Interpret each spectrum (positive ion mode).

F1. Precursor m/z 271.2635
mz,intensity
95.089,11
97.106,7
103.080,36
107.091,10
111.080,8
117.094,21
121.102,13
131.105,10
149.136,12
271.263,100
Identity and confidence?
Composition C17H35O2+; not identified further. RT = 8.3 min

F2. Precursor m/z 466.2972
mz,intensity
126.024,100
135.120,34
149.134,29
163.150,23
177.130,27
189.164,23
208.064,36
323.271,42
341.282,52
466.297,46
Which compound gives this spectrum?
Composition C26H44NO4S+; not identified further. Class: Steroids and steroid derivatives. Confidence 1.00. RT = 5.2 min.
Annotated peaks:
  466.297 = C26H44NO4S+ precursor
  341.282 = C24H37O+
  323.271 = C24H35+
  208.064 = C7H14NO4S+
  189.164 = C14H21+
  177.130 = C9H21OS+

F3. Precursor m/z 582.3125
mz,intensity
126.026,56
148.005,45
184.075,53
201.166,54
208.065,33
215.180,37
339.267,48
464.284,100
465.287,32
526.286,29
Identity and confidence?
Tentative composition C28H50NNaO8P+. This ion alone may not settle the call. Confidence 0.56. RT = 5.0 min.
Annotated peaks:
  526.286 = C25H46NNaO7P+ (C3H4O lost)
  215.180 = C16H23+
  184.075 = C12H10NO+

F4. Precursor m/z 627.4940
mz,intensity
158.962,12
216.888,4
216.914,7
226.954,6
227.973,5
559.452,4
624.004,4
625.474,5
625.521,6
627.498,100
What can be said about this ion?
Tentative composition C38H68NaO5+. This scan alone may not settle the call. RT = 9.9 min

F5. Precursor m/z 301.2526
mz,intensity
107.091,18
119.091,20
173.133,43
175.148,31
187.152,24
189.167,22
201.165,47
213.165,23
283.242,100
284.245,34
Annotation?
Tentative composition C21H33O+. This scan alone may not settle the call. RT = 5.5 min

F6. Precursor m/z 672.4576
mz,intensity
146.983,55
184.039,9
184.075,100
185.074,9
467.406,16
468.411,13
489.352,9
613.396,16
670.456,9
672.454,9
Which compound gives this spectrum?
Ion C36H67NO8P+, likely [M+H]+ of C36H66NO8P; structure open. Confidence 0.76. RT = 8.2 min.
Annotated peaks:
  672.454 = C36H67NO8P+ precursor
  467.406 = C29H55O4+
  184.075 = C12H10NO+
  184.039 = C11H6NO2+

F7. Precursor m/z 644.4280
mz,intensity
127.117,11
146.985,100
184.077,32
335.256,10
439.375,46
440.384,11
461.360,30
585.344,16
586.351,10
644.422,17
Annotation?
Tentative composition C34H63NO8P+. Confidence 0.56. RT = 7.5 min.
Annotated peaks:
  644.422 = C34H63NO8P+ precursor
  586.351 = C30H53NO8P+ (C4H10 lost)
  461.360 = C29H49O4+
  439.375 = C27H51O4+
  335.256 = C21H35O3+
  146.985 = C4H4O4P+

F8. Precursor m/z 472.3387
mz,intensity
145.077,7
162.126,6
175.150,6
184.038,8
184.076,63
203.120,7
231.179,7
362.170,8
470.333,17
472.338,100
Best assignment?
No formula scored well. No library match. RT = 5.2 min

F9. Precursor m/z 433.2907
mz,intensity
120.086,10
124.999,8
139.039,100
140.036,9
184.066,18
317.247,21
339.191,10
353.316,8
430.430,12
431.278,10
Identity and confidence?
Tentative composition C24H42NaO5+. Possibly formed in the source. Confidence 0.88. RT = 7.5 min.
Annotated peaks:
  139.039 = C7H7O3+

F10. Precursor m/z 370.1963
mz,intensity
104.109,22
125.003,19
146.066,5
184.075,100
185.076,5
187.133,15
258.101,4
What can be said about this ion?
Probably LPC 7:0, C15H32NO7P, as [M+H]+. Confidence 0.77. RT = 3.4 min.
Annotated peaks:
  187.133 = C10H19O3+
  184.075 = C12H10NO+

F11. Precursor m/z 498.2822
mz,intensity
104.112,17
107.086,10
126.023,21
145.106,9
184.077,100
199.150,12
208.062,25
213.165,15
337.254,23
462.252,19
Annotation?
Tentative composition C22H45NO9P+. Confidence 0.54. RT = 3.5 min.
Annotated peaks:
  184.077 = C12H10NO+
  107.086 = C8H11+

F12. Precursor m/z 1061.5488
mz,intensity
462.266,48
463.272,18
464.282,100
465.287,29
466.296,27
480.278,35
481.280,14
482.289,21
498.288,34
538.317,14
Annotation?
Tentative composition C52H87N2O16S2+. The selected precursor is its M+2 isotope peak. Confidence 0.63. RT = 4.4 min

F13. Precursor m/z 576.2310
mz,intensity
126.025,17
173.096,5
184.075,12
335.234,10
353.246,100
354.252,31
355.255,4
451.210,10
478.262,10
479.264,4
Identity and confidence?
Tentative composition C26H42NO9S2+. This scan alone may not settle the call. Confidence 0.73. RT = 3.8 min.
Annotated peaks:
  478.262 = C26H40NO5S+ (H2O4S lost)
  353.246 = C24H33O2+
  335.234 = C24H31O+
  184.075 = C12H10NO+
  173.096 = C12H13O+

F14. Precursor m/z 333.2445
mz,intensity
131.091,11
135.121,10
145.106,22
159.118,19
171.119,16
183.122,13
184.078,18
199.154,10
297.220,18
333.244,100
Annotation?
Tentative composition C21H33O3+. This scan alone may not settle the call. Some main peaks are unassigned, so the spectrum may be mixed. RT = 3.9 min

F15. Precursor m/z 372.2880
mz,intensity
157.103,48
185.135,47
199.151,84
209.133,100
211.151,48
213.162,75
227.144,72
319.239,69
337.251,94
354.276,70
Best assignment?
Composition C24H38NO2+; not identified further. This scan alone may not settle the call. Some main peaks are unassigned, so the spectrum may be mixed. RT = 4.6 min

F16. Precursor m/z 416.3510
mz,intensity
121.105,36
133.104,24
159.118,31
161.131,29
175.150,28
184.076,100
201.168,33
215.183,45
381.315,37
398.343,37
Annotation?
Precursor loses H2O to 398.343, H2O + NH3 to 381.315. Fragments with one fitting formula: 159.118 C12H15+. No formula scored well. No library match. RT = 5.9 min

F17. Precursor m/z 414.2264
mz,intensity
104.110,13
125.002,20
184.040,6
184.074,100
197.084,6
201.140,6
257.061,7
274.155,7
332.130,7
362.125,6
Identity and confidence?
A weak lead: LPC 9:0;O, C17H36NO8P, [M+H]+. This scan alone may not settle the call. Confidence 0.59. RT = 3.0 min.
Annotated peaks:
  184.074 = C5H15NO4P+

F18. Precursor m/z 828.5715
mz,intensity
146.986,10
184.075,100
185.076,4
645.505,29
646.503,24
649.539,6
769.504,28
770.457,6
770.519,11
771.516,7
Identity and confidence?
Tentative composition C43H84NNaO10P+. This ion alone may not settle the call. Confidence 0.76. RT = 8.7 min.
Annotated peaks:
  771.516 = C40H77NaO10P+ (C3H7N lost)
  769.504 = C40H75NaO10P+ (C3H9N lost)
  184.075 = C12H10NO+

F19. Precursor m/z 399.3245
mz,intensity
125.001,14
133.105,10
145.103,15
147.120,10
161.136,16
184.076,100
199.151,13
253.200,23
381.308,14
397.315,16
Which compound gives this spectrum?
No formula scored well. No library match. RT = 5.7 min

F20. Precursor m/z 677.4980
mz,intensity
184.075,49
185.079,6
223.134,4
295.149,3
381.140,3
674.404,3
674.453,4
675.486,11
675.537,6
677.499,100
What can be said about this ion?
No formula scored well. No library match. RT = 8.4 min

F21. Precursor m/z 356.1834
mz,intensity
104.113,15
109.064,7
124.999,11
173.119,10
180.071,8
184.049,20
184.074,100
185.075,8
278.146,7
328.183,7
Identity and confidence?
A weak lead: LPC 6:0, C14H30NO7P, [M+H]+. Confidence 0.56. RT = 2.8 min.
Annotated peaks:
  124.999 = C2H6O4P+
  109.064 = C7H9O+

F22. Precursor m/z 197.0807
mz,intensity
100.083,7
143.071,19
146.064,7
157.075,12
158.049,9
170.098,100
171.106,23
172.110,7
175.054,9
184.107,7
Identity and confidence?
Tentative composition C10H13O4+. Possibly formed in the source. Some main peaks are unassigned, so the spectrum may be mixed. RT = 3.6 min

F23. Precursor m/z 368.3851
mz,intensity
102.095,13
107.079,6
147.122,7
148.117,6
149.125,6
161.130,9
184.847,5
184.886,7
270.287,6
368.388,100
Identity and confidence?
Tentative composition C24H50NO+. This scan alone may not settle the call. RT = 9.3 min

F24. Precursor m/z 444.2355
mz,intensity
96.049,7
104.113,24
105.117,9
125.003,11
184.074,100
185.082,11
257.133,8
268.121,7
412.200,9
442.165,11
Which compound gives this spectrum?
Tentative composition C18H39NO9P+. This ion alone may not settle the call. Confidence 0.62. RT = 3.2 min.
Annotated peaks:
  184.074 = C5H15NO4P+

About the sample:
Source given for the study: animalia
Acquired on: maXis
Preparation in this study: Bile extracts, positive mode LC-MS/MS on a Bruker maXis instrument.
Material: bile
Method: positive mode LC-MS/MS, maXis
Data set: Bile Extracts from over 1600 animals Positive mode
